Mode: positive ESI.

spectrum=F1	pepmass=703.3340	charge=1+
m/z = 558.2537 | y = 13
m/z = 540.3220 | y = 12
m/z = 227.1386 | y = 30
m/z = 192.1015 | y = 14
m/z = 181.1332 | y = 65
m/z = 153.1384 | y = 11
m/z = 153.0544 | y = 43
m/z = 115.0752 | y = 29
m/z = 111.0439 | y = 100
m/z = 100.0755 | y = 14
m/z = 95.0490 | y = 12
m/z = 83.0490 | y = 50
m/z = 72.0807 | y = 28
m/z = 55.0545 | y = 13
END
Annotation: Low-mass fragments fit 153.1384 C9H17N2+, 153.0544 C8H9O3+, 115.0752 C6H11O2+, 111.0439 C6H7O2+, 100.0755 C5H10NO+, 95.0490 C6H7O+, 83.0490 C5H7O+, 72.0807 C4H10N+, 55.0545 C4H7+. Formula candidates: C26H51N6O16+ 0.09. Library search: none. Observed at 6.2 min.

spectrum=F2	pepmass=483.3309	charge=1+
m/z = 239.2365 | y = 22 | label = C16H31O+
m/z = 177.0543 | y = 42 | label = C10H9O3+
m/z = 153.0544 | y = 25 | label = C8H9O3+
m/z = 139.0388 | y = 100 | label = C7H7O3+
m/z = 123.0438 | y = 28 | label = C7H7O2+
m/z = 121.0282 | y = 47 | label = C7H5O2+
m/z = 109.1010 | y = 15 | label = C8H13+
m/z = 99.0439 | y = 88 | label = C5H7O2+
m/z = 95.0854 | y = 25 | label = C7H11+
m/z = 85.1011 | y = 16 | label = C6H13+
m/z = 83.0854 | y = 15 | label = C6H11+
m/z = 81.0698 | y = 15 | label = C6H9+
m/z = 71.0855 | y = 23 | label = C5H11+
m/z = 57.0701 | y = 25 | label = C4H9+
END
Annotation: Tentative composition C27H47O7+. (p = 0.57). Observed at 8.5 min.

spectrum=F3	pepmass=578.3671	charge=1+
m/z = 324.2889 | y = 34 | label = C20H38NO2+
m/z = 307.2846 | y = 10
m/z = 306.2785 | y = 100 | label = C20H36NO+
m/z = 177.0544 | y = 16 | label = C10H9O3+
m/z = 139.0388 | y = 7 | label = C7H7O3+
m/z = 123.0438 | y = 10 | label = C7H7O2+
m/z = 121.0282 | y = 8 | label = C7H5O2+
m/z = 109.1010 | y = 5 | label = C8H13+
m/z = 99.0439 | y = 18 | label = C5H7O2+
m/z = 95.0854 | y = 8 | label = C7H11+
m/z = 83.0853 | y = 5 | label = C6H11+
m/z = 81.0698 | y = 7 | label = C6H9+
m/z = 69.0699 | y = 5 | label = C5H9+
m/z = 62.0602 | y = 49 | label = C2H8NO+
END
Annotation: Tentative composition C32H52NO8+. This ion alone may not settle the call. (p = 0.80). Observed at 7.4 min.

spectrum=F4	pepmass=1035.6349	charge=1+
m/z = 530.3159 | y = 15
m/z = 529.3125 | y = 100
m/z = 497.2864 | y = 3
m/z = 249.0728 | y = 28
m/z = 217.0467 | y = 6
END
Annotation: Tentative composition C58H92NaO14+. Much of the strong signal is not assigned to this ion. Observed at 8.2 min.

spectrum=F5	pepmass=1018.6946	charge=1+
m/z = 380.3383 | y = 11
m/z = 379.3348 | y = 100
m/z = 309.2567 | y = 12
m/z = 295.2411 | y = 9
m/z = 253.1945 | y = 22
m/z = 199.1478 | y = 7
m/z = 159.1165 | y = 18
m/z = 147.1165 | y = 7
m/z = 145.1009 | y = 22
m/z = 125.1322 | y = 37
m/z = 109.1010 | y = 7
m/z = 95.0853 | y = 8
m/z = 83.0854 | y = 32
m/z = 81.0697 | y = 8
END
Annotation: Low-mass fragments fit 159.1165 C12H15+, 147.1165 C11H15+, 145.1009 C11H13+, 125.1322 C9H17+, 109.1010 C8H13+, 95.0853 C7H11+, 83.0854 C6H11+, 81.0697 C6H9+. Formula: undetermined. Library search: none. Observed at 8.2 min.

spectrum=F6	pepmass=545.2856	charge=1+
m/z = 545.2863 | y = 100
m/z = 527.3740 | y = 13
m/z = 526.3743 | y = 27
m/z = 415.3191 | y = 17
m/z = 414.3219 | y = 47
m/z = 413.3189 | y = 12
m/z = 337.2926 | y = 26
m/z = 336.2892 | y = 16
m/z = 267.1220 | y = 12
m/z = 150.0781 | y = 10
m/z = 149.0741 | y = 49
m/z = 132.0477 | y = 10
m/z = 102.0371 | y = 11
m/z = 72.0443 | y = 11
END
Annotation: Tentative composition C29H46KO7+. This ion alone may not settle the call. Observed at 8.2 min.

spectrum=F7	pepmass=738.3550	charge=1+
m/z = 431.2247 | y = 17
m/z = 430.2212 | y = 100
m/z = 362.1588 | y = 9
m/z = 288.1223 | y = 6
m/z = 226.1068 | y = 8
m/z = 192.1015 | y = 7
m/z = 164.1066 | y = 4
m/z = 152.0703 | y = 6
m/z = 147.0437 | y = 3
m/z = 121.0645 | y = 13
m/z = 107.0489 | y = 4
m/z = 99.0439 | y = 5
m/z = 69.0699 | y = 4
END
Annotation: Low-mass fragments fit 152.0703 C8H10NO2+, 121.0645 C8H9O+. Formula: undetermined. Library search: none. Observed at 5.9 min.

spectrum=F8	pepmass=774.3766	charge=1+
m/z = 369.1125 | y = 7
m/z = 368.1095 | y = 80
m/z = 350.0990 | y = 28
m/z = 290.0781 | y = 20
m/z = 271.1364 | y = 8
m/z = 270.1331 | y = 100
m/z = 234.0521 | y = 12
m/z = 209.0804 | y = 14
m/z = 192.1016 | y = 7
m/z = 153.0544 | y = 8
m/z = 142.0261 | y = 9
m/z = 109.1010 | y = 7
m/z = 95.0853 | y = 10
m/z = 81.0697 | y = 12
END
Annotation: Low-mass fragments fit 153.0544 C8H9O3+, 109.1010 C8H13+, 95.0853 C7H11+, 81.0697 C6H9+. Formula: undetermined. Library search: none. Observed at 5.9 min.

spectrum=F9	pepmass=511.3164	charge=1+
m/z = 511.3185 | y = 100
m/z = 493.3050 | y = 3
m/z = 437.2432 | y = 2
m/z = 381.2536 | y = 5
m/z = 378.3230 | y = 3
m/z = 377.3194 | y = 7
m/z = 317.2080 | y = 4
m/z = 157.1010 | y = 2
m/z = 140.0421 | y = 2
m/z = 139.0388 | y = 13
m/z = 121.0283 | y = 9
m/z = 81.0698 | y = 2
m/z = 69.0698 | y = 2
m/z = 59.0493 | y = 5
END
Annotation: Mass differences fit H2O to 493.3050. Formula candidates: C30H43N2O5+ 0.57. If C30H43N2O5+: assigned ions: 493.3050 C30H41N2O4+, 437.2432 C26H33N2O4+, 381.2536 C24H33N2O2+, 377.3194 C28H41+, 157.1010 C12H13+, 139.0388 C7H7O3+, 121.0283 C7H5O2+, 81.0698 C6H9+, 69.0698 C5H9+, 59.0493 C3H7O+. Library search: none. Observed at 7.6 min.

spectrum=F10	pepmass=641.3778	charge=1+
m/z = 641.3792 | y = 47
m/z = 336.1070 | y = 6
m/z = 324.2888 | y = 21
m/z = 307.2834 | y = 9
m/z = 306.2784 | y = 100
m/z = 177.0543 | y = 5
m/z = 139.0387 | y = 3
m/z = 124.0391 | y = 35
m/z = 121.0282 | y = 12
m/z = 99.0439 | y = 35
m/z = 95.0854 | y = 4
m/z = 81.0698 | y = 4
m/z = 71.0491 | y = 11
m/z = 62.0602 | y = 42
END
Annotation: Low-mass fragments fit 124.0391 C6H6NO2+, 99.0439 C5H7O2+, 71.0491 C4H7O+, 62.0602 C2H8NO+. Formula candidates: C36H53N2O8+ 0.43. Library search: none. Observed at 6.3 min.

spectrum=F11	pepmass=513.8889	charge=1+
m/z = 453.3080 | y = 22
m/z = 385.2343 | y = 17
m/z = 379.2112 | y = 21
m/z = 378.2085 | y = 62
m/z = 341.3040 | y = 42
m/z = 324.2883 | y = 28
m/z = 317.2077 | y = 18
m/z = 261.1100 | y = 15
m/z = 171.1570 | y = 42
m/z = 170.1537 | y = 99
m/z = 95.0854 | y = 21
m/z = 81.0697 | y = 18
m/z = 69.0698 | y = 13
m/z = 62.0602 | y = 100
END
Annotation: Low-mass fragments fit 170.1537 C10H20NO+, 95.0854 C7H11+, 81.0697 C6H9+, 69.0698 C5H9+, 62.0602 C2H8NO+. Formula: undetermined. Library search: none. Observed at 7.2 min.

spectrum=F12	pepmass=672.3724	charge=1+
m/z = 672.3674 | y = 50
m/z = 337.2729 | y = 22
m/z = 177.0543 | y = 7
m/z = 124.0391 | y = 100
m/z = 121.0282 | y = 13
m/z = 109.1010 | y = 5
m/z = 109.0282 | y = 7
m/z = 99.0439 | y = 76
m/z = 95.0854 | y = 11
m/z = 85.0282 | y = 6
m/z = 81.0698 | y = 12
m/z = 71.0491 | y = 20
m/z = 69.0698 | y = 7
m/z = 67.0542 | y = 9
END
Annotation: Formula candidates: C37H54NO10+ 0.71. If C37H54NO10+: main product ions: 337.2729 C21H37O3+, 177.0543 C10H9O3+, 121.0282 C7H5O2+, 109.1010 C8H13+, 109.0282 C6H5O2+, 99.0439 C5H7O2+, 95.0854 C7H11+, 85.0282 C4H5O2+, 81.0698 C6H9+, 71.0491 C4H7O+, 69.0698 C5H9+, 67.0542 C5H7+. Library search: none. Observed at 6.5 min.

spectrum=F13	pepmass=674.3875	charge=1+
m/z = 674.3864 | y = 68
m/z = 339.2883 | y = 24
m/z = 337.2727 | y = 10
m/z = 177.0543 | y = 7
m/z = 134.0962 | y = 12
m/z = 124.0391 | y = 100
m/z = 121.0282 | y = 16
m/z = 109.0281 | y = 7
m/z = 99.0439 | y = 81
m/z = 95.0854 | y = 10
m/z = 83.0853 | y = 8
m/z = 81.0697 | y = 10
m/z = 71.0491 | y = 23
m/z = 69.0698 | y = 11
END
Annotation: Low-mass fragments fit 134.0962 C9H12N+, 124.0391 C6H6NO2+, 109.0281 C6H5O2+, 99.0439 C5H7O2+, 95.0854 C7H11+, 83.0853 C6H11+, 81.0697 C6H9+, 71.0491 C4H7O+, 69.0698 C5H9+. Formula candidates: C37H56NO10+ 0.41; C30H61NO13P+ 0.11. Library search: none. Observed at 6.9 min.

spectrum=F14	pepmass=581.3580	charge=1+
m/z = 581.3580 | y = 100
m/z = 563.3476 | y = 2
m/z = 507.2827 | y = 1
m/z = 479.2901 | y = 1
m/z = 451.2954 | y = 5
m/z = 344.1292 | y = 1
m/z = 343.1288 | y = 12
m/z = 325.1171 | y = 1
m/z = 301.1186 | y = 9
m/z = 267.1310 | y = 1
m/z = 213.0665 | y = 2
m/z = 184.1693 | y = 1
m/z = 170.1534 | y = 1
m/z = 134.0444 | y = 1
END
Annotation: Mass differences fit H2O to 563.3476. Formula candidates: C34H49N2O6+ 0.82. If C34H49N2O6+: assigned ions: 563.3476 C34H47N2O5+, 507.2827 C30H39N2O5+, 479.2901 C29H39N2O4+, 451.2954 C28H39N2O3+, 343.1288 C18H19N2O5+, 325.1171 C18H17N2O4+, 301.1186 C16H17N2O4+, 213.0665 C12H9N2O2+, 184.1693 C11H22NO+, 170.1534 C10H20NO+, 134.0444 C4H8NO4+. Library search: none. Observed at 7.3 min.

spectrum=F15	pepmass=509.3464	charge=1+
m/z = 265.2521 | y = 35 | label = C18H33O+
m/z = 177.0542 | y = 49 | label = C10H9O3+
m/z = 153.0543 | y = 39 | label = C8H9O3+
m/z = 139.0387 | y = 100 | label = C7H7O3+
m/z = 135.1166 | y = 14 | label = C10H15+
m/z = 123.0438 | y = 31 | label = C7H7O2+
m/z = 121.1009 | y = 15
m/z = 121.0281 | y = 65 | label = C7H5O2+
m/z = 109.1010 | y = 14 | label = C8H13+
m/z = 99.0438 | y = 82 | label = C5H7O2+
m/z = 95.0853 | y = 22 | label = C7H11+
m/z = 83.0853 | y = 16 | label = C6H11+
m/z = 81.0697 | y = 20 | label = C6H9+
m/z = 69.0698 | y = 17 | label = C5H9+
END
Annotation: Tentative composition C29H49O7+. (p = 0.83). Observed at 8.6 min.

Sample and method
Sample origin: Alternaria
MS platform: Q Exactive
Time: 3 weeks
Material: fungal culture extract
Method: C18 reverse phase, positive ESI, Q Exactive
Extract: ethyl acetate
Dataset: Chemical and Genetic Fungal Diversity
MassIVE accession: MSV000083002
